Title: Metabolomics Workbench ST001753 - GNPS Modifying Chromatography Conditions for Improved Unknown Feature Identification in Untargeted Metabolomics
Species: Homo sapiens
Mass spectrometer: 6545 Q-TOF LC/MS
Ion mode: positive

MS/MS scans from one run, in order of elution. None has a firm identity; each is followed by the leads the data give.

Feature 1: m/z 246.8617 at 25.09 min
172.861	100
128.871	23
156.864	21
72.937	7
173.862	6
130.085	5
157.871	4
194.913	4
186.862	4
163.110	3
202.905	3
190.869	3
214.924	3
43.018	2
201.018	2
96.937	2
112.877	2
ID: Likely inorganic or metal-containing ion. Confidence 0.80.

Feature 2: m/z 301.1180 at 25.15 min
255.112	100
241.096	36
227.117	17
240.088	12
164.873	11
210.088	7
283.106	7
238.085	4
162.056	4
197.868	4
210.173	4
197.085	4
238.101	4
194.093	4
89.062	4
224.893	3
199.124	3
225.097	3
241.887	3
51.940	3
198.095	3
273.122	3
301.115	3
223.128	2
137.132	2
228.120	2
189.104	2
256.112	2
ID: Likely formula C16H16N2O4 ([M+H]+, ion C16H17N2O4+). Confidence 0.81.
Assigned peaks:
  227.117 C14H15N2O+ loss of C2H2O3
  238.085 C15H12NO2+ loss of CH5NO2
  240.088 C14H12N2O2+•
  241.096 C14H13N2O2+ loss of C2H4O2
  255.112 C15H15N2O2+ loss of CH2O2
  283.106 C16H15N2O3+ loss of H2O
  301.115 C16H17N2O4+ precursor
Ranked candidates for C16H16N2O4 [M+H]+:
  C=CC1=C(C)C(=CC2=C(C)C(=CCC(=O)O)C(=O)N2)NC1=O (in silico) 0.05
  C=CC1=C(C)C(=O)NC1=CC1=C(C)C(=CCC(=O)O)C(=O)N1 (in silico) 0.05
  other 0.90

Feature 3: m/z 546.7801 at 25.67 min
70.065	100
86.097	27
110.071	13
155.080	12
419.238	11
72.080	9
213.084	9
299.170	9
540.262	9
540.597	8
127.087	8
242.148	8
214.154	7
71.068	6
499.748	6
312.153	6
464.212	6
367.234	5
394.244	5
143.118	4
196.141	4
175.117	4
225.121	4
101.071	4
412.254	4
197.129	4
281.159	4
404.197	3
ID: Low-mass fragments fit 127.087 C6H11N2O+, 110.071 C5H8N3+, 86.097 C5H12N+, 72.080 C4H10N+, 70.065 C4H8N+. Possible markers: 86.097 (leucine or isoleucine immonium), 70.065 (proline immonium).

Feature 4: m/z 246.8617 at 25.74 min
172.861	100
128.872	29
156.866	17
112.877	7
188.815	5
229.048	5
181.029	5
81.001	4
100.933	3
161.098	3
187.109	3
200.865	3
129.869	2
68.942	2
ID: Likely inorganic or metal-containing ion. Confidence 0.80.

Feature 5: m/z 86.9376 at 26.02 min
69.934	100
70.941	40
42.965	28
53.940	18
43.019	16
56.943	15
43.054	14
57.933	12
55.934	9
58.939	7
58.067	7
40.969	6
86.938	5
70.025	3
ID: Not annotated.

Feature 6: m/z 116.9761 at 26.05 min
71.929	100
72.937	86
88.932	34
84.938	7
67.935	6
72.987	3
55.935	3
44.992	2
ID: Likely inorganic or metal-containing ion. Confidence 0.80.

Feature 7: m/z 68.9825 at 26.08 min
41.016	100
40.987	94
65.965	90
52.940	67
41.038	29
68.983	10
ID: Likely inorganic or metal-containing ion. Confidence 0.65.

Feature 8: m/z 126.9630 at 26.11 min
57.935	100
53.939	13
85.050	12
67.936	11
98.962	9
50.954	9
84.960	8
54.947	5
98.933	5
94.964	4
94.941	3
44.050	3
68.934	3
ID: Likely inorganic or metal-containing ion. Confidence 0.80.

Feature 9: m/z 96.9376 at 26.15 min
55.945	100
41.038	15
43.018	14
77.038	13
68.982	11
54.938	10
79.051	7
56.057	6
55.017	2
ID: Likely inorganic or metal-containing ion. Confidence 0.80.

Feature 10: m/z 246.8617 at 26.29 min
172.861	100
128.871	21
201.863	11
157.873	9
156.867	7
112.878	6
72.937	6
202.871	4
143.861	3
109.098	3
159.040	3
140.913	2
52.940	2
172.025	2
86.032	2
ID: Likely inorganic or metal-containing ion. Confidence 0.80.

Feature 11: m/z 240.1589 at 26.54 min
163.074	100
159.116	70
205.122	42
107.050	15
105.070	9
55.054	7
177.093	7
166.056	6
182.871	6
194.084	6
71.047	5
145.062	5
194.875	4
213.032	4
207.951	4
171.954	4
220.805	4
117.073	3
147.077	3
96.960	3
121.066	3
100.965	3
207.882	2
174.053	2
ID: Ion formula probably C13H22NO3+. The call may need more than this one scan. Confidence 0.57.
Assigned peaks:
  55.054 C4H7+
  105.070 C8H9+
  159.116 C12H15+ loss of CH7NO3
  163.074 C10H11O2+ loss of C3H11NO
  205.122 C13H17O2+ loss of H2O + NH3
Ranked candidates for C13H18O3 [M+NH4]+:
  2-Hydroxyibuprofen, CC(C(=O)O)c1ccc(CC(C)(C)O)cc1 0.35
  other 0.65

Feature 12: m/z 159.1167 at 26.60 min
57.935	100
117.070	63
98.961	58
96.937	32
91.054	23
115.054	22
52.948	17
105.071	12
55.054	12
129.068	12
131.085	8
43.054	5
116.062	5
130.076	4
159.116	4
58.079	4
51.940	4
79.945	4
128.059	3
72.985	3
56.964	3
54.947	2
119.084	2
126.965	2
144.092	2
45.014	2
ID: Ion formula probably C12H15+. May be an in-source fragment. Some main peaks are unassigned, so the spectrum may be mixed.

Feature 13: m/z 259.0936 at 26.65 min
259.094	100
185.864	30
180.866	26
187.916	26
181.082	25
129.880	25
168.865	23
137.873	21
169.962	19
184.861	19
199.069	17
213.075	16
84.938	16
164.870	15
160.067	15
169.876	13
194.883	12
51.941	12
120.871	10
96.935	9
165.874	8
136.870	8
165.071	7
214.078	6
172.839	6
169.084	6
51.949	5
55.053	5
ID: Composition C13H16NaO4+; not identified further. This ion alone may not settle the call. Some main peaks are unassigned, so the spectrum may be mixed.

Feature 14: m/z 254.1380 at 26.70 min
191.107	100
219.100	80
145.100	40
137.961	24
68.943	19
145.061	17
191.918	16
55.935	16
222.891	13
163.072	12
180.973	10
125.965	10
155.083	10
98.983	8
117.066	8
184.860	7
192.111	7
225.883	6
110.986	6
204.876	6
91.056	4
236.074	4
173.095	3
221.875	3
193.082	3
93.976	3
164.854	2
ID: Ion formula probably C13H20NO4+. Confidence 0.86.
Assigned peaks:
  145.100 C11H13+
  191.107 C12H15O2+ loss of CH5NO2
  219.100 C13H15O3+ loss of H2O + NH3

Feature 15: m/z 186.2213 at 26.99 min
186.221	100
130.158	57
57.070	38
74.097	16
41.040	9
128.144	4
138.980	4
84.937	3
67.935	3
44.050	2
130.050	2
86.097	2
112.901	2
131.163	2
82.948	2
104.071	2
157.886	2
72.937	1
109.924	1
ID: Ion formula probably C12H28N+. The call may need more than this one scan. Confidence 0.84.
Assigned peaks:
  44.050 C2H6N+
  57.070 C4H9+
  74.097 C4H12N+
  128.144 C8H18N+ loss of C4H10
  130.158 C8H20N+ loss of C4H8
  186.221 C12H28N+ precursor

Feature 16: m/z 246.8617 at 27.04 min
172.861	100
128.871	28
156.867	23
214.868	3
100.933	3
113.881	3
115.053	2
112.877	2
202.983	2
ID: Likely inorganic or metal-containing ion. Confidence 0.80.

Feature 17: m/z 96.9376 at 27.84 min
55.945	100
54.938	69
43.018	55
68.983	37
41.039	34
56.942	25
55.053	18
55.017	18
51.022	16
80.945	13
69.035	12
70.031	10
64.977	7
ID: Likely inorganic or metal-containing ion. Confidence 0.80.

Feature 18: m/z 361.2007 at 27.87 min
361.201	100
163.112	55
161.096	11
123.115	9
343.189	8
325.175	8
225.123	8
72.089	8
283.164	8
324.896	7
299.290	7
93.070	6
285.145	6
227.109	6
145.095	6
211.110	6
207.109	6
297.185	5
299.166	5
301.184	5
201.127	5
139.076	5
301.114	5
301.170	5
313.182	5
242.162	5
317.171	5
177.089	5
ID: Composition C21H29O5+; not identified further.

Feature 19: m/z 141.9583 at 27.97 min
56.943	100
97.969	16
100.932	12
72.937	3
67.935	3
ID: Likely inorganic or metal-containing ion. Confidence 0.80.
